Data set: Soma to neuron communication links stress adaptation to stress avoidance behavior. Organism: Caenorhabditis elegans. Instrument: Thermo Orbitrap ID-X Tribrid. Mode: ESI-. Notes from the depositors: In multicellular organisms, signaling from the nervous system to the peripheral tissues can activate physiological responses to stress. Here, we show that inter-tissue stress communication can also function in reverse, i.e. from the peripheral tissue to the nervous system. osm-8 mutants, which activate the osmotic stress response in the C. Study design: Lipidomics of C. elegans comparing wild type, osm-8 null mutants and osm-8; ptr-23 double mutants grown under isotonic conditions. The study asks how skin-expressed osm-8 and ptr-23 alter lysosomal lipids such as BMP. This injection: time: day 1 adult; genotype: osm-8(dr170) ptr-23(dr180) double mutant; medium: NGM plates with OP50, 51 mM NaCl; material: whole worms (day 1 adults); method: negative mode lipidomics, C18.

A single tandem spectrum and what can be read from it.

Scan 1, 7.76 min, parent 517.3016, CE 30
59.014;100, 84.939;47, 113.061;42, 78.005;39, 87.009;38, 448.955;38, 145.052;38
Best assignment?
Tentative composition C26H45O10-. This ion alone may not settle the call. The spectrum may be mixed.
Assigned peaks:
113.061 = C6H9O2-
87.009 = C3H3O3-
59.014 = C2H3O2-
